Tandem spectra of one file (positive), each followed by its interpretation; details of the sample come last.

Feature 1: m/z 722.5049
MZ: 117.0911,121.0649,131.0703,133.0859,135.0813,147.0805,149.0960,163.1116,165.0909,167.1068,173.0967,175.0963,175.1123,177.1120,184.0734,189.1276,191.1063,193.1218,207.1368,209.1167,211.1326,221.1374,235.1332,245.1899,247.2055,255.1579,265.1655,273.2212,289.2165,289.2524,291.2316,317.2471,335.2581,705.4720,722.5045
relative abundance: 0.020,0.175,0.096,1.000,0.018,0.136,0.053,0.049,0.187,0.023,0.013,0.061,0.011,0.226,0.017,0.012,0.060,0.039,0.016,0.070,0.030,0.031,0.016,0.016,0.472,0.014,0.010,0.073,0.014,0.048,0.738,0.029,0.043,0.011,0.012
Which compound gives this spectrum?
[M+NH4]+ of C37H68O12; a weak lead is CCCCCCCCCc1ccc(OCCOCCOCCOCCOCCOCCOCCOCCOCCOCCOCCO)cc1 or something close to it. Class: Phenol ethers. Confidence 0.53. Observed at 13.3 min.
Peaks: m/z 121.0649 C8H9O+; m/z 131.0703 C6H11O3+; m/z 133.0859 C6H13O3+; m/z 147.0805 C10H11O+; m/z 149.0960 C10H13O+; m/z 163.1116 C11H15O+; m/z 165.0909 C10H13O2+; m/z 175.0963 C8H15O4+; m/z 177.1120 C8H17O4+; m/z 191.1063 C12H15O2+; m/z 209.1167 C12H17O3+; m/z 247.2055 C17H27O+; m/z 273.2212 C19H29O+; m/z 289.2524 C20H33O+; m/z 291.2316 C19H31O2+; m/z 335.2581 C21H35O3+; m/z 722.5045 precursor
Possible structures for C37H68O12 [M+NH4]+ (probability): 0.22 CCCCCCCCCc1ccc(OCCOCCOCCOCCOCCOCCOCCOCCOCCOCCOCCO)cc1; 0.05 CCCCCCC(C)(C)c1ccc(OCCOCCOCCOCCOCCOCCOCCOCCOCCOCCOCCO)cc1; 0.05 CCC(C)CCC(CC)c1ccc(OCCOCCOCCOCCOCCOCCOCCOCCOCCOCCOCCO)cc1; 0.04 CCCCCC(C)(CC)c1ccc(OCCOCCOCCOCCOCCOCCOCCOCCOCCOCCOCCO)cc1; 0.64 not listed

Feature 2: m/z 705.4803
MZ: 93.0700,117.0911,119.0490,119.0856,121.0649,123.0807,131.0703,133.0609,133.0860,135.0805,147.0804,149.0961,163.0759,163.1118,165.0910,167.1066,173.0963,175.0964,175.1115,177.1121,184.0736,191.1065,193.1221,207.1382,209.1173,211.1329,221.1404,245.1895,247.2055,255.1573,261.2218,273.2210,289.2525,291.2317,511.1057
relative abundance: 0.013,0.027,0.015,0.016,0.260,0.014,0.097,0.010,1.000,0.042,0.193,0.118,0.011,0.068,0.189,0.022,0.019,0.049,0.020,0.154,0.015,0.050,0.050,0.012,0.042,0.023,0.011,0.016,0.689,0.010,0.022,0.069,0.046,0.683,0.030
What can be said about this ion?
Tentatively CCCCCCCCCc1ccc(OCCOCCOCCOCCOCCOCCOCCOCCOCCOCCOCCO)cc1 (C37H68O12, [M+H]+). Confidence 0.53. Observed at 14.1 min.
Peaks: m/z 121.0649 C8H9O+; m/z 131.0703 C6H11O3+; m/z 133.0860 C6H13O3+; m/z 135.0805 C9H11O+; m/z 147.0804 C10H11O+; m/z 149.0961 C10H13O+; m/z 163.1118 C11H15O+; m/z 165.0910 C10H13O2+; m/z 175.0964 C8H15O4+; m/z 177.1121 C8H17O4+; m/z 191.1065 C12H15O2+; m/z 193.1221 C12H17O2+; m/z 209.1173 C12H17O3+; m/z 247.2055 C17H27O+; m/z 273.2210 C19H29O+; m/z 289.2525 C20H33O+; m/z 291.2317 C19H31O2+
Possible structures for C37H68O12 [M+H]+ (probability): 0.53 CCCCCCCCCc1ccc(OCCOCCOCCOCCOCCOCCOCCOCCOCCOCCOCCO)cc1; 0.47 not listed

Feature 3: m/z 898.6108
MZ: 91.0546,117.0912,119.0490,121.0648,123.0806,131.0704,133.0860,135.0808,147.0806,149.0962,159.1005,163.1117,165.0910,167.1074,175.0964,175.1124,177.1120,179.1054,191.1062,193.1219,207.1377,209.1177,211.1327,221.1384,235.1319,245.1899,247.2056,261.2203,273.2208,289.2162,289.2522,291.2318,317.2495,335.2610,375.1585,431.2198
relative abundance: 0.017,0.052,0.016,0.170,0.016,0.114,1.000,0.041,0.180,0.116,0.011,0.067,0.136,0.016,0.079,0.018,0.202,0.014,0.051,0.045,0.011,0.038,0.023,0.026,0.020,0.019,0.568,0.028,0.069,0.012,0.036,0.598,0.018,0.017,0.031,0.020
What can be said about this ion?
[M+NH4]+ of C45H84O16; a weak lead is CCCCCCCCCc1ccc(OCCOCCOCCOCCOCCOCCOCCOCCOCCOCCOCCOCCOCCOCCOCCO)cc1 or something close to it. Confidence 0.52. Observed at 13.7 min.
Peaks: m/z 117.0912 C6H13O2+; m/z 121.0648 C8H9O+; m/z 131.0704 C6H11O3+; m/z 133.0860 C6H13O3+; m/z 135.0808 C9H11O+; m/z 147.0806 C10H11O+; m/z 149.0962 C10H13O+; m/z 163.1117 C11H15O+; m/z 165.0910 C10H13O2+; m/z 175.0964 C8H15O4+; m/z 177.1120 C8H17O4+; m/z 191.1062 C12H15O2+; m/z 193.1219 C12H17O2+; m/z 247.2056 C17H27O+; m/z 273.2208 C19H29O+; m/z 291.2318 C19H31O2+
Possible structures for C45H84O16 [M+NH4]+ (probability): 0.17 CCCCCCCCCc1ccc(OCCOCCOCCOCCOCCOCCOCCOCCOCCOCCOCCOCCOCCOCCOCCO)cc1; 0.04 CCCCCC(C)(CC)c1ccc(OCCOCCOCCOCCOCCOCCOCCOCCOCCOCCOCCOCCOCCOCCOCCO)cc1; 0.79 not listed

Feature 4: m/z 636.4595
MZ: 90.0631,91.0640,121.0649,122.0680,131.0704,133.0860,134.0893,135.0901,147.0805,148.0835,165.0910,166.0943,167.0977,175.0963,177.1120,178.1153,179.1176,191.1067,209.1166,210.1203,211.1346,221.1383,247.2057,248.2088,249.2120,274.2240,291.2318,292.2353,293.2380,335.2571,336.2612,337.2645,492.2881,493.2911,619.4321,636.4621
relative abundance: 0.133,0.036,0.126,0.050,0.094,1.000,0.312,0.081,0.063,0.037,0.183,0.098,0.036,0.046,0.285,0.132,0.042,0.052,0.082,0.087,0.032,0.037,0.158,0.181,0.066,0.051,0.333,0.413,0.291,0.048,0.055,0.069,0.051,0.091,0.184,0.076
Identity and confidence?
[M+NH4]+ of C33H60O10; a weak lead is Nonoxynol-9, CCCCCCCCCc1ccc(OCCOCCOCCOCCOCCOCCOCCOCCOCCO)cc1 or something close to it. What was isolated is the M+2 isotope of that ion. Confidence 0.64. Observed at 14.0 min.

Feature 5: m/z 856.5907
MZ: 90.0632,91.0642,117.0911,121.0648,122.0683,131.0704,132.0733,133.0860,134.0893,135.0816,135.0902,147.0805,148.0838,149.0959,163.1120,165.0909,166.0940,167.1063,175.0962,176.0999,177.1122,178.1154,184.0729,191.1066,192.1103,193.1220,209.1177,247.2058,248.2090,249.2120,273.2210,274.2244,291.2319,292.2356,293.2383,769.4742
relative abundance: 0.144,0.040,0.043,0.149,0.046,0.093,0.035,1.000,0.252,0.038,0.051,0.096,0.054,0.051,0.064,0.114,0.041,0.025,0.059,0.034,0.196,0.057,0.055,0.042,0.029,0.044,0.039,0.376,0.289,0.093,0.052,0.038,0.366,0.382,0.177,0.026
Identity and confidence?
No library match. No confident formula. Fragments with one fitting formula: 163.1120 C11H15O+, 149.0959 C10H13O+, 133.0860 C6H13O3+, 131.0704 C6H11O3+, 121.0648 C8H9O+. Commonly read as 133.0860 (polyethylene glycol unit), though other structures fit. Observed at 13.2 min.

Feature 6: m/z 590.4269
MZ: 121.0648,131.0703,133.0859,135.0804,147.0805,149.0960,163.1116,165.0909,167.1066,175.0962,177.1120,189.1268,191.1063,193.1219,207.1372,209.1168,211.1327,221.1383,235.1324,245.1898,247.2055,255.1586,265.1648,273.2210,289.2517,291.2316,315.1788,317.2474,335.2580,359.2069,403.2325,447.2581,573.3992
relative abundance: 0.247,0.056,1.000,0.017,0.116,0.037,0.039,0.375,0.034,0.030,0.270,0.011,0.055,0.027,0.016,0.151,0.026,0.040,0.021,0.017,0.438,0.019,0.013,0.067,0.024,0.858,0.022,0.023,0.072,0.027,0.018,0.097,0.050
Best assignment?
[M+NH4]+ of C31H56O9; a weak lead is CCCCCCCCCc1ccc(OCCOCCOCCOCCOCCOCCOCCOCCO)cc1 or something close to it. Confidence 0.52. Observed at 13.9 min.
Peaks: m/z 121.0648 C8H9O+; m/z 131.0703 C6H11O3+; m/z 147.0805 C10H11O+; m/z 165.0909 C10H13O2+; m/z 191.1063 C12H15O2+; m/z 209.1168 C12H17O3+; m/z 247.2055 C17H27O+; m/z 273.2210 C19H29O+; m/z 291.2316 C19H31O2+; m/z 447.2581 C22H39O9+; m/z 573.3992 C31H57O9+ (NH3 lost)
Possible structures for C31H56O9 [M+NH4]+ (probability): 0.32 CCCCCCCCCc1ccc(OCCOCCOCCOCCOCCOCCOCCOCCO)cc1; 0.06 CCCCCCC(C)(C)c1ccc(OCCOCCOCCOCCOCCOCCOCCOCCO)cc1; 0.04 CCC(C)CCC(CC)c1ccc(OCCOCCOCCOCCOCCOCCOCCOCCO)cc1; 0.04 CCCCC(CCCC)c1ccc(OCCOCCOCCOCCOCCOCCOCCOCCO)cc1; 0.03 CCCCCC(C)(CC)c1ccc(OCCOCCOCCOCCOCCOCCOCCOCCO)cc1; 0.51 not listed

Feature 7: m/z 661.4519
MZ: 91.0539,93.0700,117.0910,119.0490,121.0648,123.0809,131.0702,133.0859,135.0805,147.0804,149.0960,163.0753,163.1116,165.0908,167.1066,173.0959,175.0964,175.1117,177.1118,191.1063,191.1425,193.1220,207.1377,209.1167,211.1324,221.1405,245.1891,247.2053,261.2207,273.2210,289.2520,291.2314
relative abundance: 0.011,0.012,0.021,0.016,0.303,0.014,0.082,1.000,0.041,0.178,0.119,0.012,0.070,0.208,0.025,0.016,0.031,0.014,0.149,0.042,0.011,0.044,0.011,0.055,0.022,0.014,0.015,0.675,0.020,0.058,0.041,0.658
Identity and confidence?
[M+H]+ of C35H64O11; a weak lead is CCCCCCCCCc1ccc(OCCOCCOCCOCCOCCOCCOCCOCCOCCOCCO)cc1 or something close to it. Confidence 0.52. Observed at 14.2 min.
Peaks: m/z 121.0648 C8H9O+; m/z 131.0702 C6H11O3+; m/z 133.0859 C6H13O3+; m/z 135.0805 C9H11O+; m/z 147.0804 C10H11O+; m/z 149.0960 C10H13O+; m/z 163.1116 C11H15O+; m/z 165.0908 C10H13O2+; m/z 177.1118 C8H17O4+; m/z 191.1063 C12H15O2+; m/z 193.1220 C12H17O2+; m/z 209.1167 C12H17O3+; m/z 247.2053 C17H27O+; m/z 273.2210 C19H29O+; m/z 289.2520 C20H33O+; m/z 291.2314 C19H31O2+
Possible structures for C35H64O11 [M+H]+ (probability): 0.41 CCCCCCCCCc1ccc(OCCOCCOCCOCCOCCOCCOCCOCCOCCOCCO)cc1; 0.04 CCCCCCCCCc1ccccc1OCCOCCOCCOCCOCCOCCOCCOCCOCCOCCO; 0.55 not listed

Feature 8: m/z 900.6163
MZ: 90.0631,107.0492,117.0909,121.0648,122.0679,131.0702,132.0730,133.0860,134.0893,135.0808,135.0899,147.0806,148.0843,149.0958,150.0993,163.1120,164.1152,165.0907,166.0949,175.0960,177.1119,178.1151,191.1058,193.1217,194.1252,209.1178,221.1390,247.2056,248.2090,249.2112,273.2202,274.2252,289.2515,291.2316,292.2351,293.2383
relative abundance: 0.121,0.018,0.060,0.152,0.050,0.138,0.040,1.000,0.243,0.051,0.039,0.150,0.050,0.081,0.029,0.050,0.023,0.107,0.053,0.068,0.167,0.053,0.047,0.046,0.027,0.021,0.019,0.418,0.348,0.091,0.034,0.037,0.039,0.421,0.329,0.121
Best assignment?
Tentative composition C45H88NO16+. What was isolated is the M+2 isotope of that ion. Confidence 0.60. Observed at 13.1 min.

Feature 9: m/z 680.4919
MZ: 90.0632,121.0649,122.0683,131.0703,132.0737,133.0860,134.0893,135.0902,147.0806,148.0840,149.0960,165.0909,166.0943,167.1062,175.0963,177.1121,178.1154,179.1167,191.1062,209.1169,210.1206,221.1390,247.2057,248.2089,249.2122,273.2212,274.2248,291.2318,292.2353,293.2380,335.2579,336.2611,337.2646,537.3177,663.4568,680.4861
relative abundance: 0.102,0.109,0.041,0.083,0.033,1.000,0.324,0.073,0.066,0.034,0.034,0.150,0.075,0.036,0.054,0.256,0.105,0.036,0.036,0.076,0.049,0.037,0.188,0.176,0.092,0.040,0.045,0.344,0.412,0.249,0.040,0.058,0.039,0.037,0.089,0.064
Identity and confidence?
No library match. No confident formula. Fragments with one fitting formula: 133.0860 C6H13O3+, 131.0703 C6H11O3+, 121.0649 C8H9O+. Commonly read as 133.0860 (polyethylene glycol unit), though other structures fit. Observed at 13.8 min.

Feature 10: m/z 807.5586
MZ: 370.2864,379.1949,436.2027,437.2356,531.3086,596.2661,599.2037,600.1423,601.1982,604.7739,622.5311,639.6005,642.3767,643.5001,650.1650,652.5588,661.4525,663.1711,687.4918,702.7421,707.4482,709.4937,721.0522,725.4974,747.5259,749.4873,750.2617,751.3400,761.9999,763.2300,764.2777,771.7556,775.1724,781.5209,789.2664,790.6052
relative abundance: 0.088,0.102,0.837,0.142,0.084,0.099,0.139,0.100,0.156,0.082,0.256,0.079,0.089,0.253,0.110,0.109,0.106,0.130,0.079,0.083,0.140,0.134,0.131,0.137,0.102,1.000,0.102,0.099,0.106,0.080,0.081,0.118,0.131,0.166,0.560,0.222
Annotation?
Composition C41H79N2O13+; not identified further. This ion alone may not settle the call. Observed at 14.1 min.

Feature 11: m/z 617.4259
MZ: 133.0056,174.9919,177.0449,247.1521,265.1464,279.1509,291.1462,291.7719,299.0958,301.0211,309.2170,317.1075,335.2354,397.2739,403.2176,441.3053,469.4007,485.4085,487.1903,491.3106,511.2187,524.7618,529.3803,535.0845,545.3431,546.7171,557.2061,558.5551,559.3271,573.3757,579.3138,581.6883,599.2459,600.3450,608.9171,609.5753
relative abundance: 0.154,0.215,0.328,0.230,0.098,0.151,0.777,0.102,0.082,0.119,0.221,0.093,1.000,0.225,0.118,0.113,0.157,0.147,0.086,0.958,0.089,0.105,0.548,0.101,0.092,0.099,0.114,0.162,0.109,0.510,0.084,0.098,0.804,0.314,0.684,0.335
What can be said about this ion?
Composition C33H61O10+; not identified further. A better scan would help confirm this. Some main peaks are unassigned, so the spectrum may be mixed. Observed at 14.2 min.

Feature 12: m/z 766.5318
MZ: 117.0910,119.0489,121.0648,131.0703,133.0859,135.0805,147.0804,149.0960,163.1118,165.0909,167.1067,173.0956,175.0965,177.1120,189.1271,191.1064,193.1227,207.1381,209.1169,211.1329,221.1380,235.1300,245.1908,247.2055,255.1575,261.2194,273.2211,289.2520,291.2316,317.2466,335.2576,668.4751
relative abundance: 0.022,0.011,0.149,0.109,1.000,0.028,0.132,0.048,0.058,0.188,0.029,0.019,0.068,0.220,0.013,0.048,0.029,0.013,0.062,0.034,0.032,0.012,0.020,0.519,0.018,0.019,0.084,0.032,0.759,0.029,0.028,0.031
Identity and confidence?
[M+NH4]+ of C39H72O13; a weak lead is CCCCCCCCCc1ccc(OCCOCCOCCOCCOCCOCCOCCOCCOCCOCCOCCOCCO)cc1 or something close to it. Class: Phenol ethers. Confidence 0.53. Observed at 13.1 min.
Peaks: m/z 121.0648 C8H9O+; m/z 131.0703 C6H11O3+; m/z 133.0859 C6H13O3+; m/z 147.0804 C10H11O+; m/z 149.0960 C10H13O+; m/z 163.1118 C11H15O+; m/z 165.0909 C10H13O2+; m/z 175.0965 C8H15O4+; m/z 177.1120 C8H17O4+; m/z 191.1064 C12H15O2+; m/z 209.1169 C12H17O3+; m/z 247.2055 C17H27O+; m/z 273.2211 C19H29O+; m/z 291.2316 C19H31O2+
Possible structures for C39H72O13 [M+NH4]+ (probability): 0.36 CCCCCCCCCc1ccc(OCCOCCOCCOCCOCCOCCOCCOCCOCCOCCOCCOCCO)cc1; 0.04 CCC(C)CCC(CC)c1ccc(OCCOCCOCCOCCOCCOCCOCCOCCOCCOCCOCCOCCO)cc1; 0.03 CCCCCCC(C)(C)c1ccc(OCCOCCOCCOCCOCCOCCOCCOCCOCCOCCOCCOCCO)cc1; 0.57 not listed

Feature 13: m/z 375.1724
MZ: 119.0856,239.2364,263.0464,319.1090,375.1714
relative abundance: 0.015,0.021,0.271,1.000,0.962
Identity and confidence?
Tentative composition C21H28O4P+. Confidence 0.58. Observed at 14.2 min.
Peaks: m/z 263.0464 C13H12O4P+; m/z 319.1090 C17H20O4P+ (C4H8 lost); m/z 375.1714 precursor

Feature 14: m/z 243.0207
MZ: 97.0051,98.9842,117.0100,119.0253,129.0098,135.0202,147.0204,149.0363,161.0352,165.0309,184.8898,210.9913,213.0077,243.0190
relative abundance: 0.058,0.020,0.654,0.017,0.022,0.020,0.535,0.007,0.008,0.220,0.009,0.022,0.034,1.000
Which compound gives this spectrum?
Probably not a sample metabolite as such: calcium adduct ion, CaC11H9NO3+. Confidence 0.65. Observed at 13.9 min.

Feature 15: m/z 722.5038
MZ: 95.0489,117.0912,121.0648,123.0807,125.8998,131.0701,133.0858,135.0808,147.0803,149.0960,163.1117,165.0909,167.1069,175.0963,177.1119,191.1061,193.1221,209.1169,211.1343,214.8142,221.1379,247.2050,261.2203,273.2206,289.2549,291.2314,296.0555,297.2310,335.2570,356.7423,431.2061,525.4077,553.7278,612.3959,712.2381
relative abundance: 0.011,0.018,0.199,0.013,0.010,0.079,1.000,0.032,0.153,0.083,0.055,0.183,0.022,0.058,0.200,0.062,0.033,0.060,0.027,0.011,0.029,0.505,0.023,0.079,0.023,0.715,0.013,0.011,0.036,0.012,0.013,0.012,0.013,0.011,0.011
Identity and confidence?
[M+NH4]+ of C37H68O12; a weak lead is CCCCCCCCCc1ccc(OCCOCCOCCOCCOCCOCCOCCOCCOCCOCCOCCO)cc1 or something close to it. Class: Phenol ethers. Confidence 0.53. Observed at 14.4 min.
Peaks: m/z 121.0648 C8H9O+; m/z 131.0701 C6H11O3+; m/z 133.0858 C6H13O3+; m/z 147.0803 C10H11O+; m/z 149.0960 C10H13O+; m/z 163.1117 C11H15O+; m/z 165.0909 C10H13O2+; m/z 175.0963 C8H15O4+; m/z 177.1119 C8H17O4+; m/z 191.1061 C12H15O2+; m/z 209.1169 C12H17O3+; m/z 247.2050 C17H27O+; m/z 273.2206 C19H29O+; m/z 291.2314 C19H31O2+
Possible structures for C37H68O12 [M+NH4]+ (probability): 0.34 CCCCCCCCCc1ccc(OCCOCCOCCOCCOCCOCCOCCOCCOCCOCCOCCO)cc1; 0.05 CCCCCCC(C)(C)c1ccc(OCCOCCOCCOCCOCCOCCOCCOCCOCCOCCOCCO)cc1; 0.05 CCC(C)CCC(CC)c1ccc(OCCOCCOCCOCCOCCOCCOCCOCCOCCOCCOCCO)cc1; 0.04 CCCCCC(C)(CC)c1ccc(OCCOCCOCCOCCOCCOCCOCCOCCOCCOCCOCCO)cc1; 0.52 not listed

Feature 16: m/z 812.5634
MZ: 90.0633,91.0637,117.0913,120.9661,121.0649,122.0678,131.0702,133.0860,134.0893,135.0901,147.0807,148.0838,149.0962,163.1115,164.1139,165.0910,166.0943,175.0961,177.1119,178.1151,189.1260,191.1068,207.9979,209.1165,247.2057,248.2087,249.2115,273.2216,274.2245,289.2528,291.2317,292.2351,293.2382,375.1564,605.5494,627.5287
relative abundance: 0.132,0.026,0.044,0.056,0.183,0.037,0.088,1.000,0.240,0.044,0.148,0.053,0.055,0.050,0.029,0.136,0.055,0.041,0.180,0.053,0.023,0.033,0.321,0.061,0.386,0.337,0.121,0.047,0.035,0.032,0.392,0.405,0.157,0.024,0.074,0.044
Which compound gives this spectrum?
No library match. No confident formula. Fragments with one fitting formula: 163.1115 C11H15O+, 149.0962 C10H13O+, 133.0860 C6H13O3+, 131.0702 C6H11O3+, 121.0649 C8H9O+. Commonly read as 133.0860 (polyethylene glycol unit), though other structures fit. Observed at 13.3 min.

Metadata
Source: Homo sapiens
Mass spectrometer: LTQ Orbitrap Velos
Sample metadata: strain: Calu-3; treatment: pandemic H1N1 influenza virus (Cal04); method: lipidomics LC-MS/MS, positive mode, C18 column, LTQ Orbitrap Velos; extract: MPLEx chloroform/methanol, organic phase (lipids); time: 0 h; material: cultured lung cells, lipid extract
Study: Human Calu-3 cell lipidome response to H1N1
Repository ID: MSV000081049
